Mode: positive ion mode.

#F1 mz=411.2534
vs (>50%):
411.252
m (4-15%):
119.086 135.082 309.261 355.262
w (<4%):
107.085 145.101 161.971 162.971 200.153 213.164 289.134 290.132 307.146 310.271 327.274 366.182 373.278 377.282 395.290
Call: Ion formula probably C24H36NaO4+. This scan alone may not settle the call. RT 5.7 min.
Peak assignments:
  411.252: C24H36NaO4+ (precursor)
  309.261: C23H33+ (CH3NaO4 lost)
  135.082: C9H11O+
  119.086: C9H11+
  107.085: C8H11+

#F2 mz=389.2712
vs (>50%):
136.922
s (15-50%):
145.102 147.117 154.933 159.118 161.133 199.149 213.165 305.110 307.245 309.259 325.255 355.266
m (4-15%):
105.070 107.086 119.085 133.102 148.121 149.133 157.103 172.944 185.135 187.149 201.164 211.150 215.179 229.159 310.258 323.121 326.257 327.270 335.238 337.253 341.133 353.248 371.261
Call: Ion formula probably C24H37O4+. This scan alone may not settle the call. RT 5.7 min.
Peak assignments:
  371.261: C24H35O3+ (H2O lost)
  353.248: C24H33O2+ (2 H2O lost)
  335.238: C24H31O+ (3 H2O lost)
  327.270: C23H35O+ (CH2O3 lost)
  325.255: C23H33O+ (CH2O2 + H2O lost)
  309.259: C23H33+ (CH4O4 lost)
  307.245: C23H31+ (CH6O4 lost)
  229.159: C16H21O+ (C8H16O3 lost)
  215.179: C16H23+ (C8H14O4 lost)
  213.165: C16H21+ (C8H16O4 lost)
  211.150: C16H19+ (C8H18O4 lost)
  201.164: C15H21+ (C9H16O4 lost)
  199.149: C15H19+ (C9H18O4 lost)
  187.149: C14H19+
  185.135: C14H17+
  161.133: C12H17+
  159.118: C12H15+
  157.103: C12H13+
  149.133: C11H17+
  147.117: C11H15+
  145.102: C11H13+
  133.102: C10H13+
  119.085: C9H11+
  107.086: C8H11+
  105.070: C8H9+

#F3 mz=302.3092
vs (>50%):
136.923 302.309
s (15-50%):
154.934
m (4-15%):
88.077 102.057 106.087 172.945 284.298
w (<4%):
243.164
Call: Ion formula probably C18H40NO2+. This scan alone may not settle the call. RT 5.8 min.

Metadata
Sample origin: Homo sapiens
Acquired on: maXis
Preparation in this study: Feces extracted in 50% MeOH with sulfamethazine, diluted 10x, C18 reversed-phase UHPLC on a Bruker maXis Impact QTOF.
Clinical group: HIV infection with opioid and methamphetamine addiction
Method: C18 RP-UHPLC, Bruker maXis Impact
Extract: 50% methanol
Material: feces
Treatment: with buffer
Title: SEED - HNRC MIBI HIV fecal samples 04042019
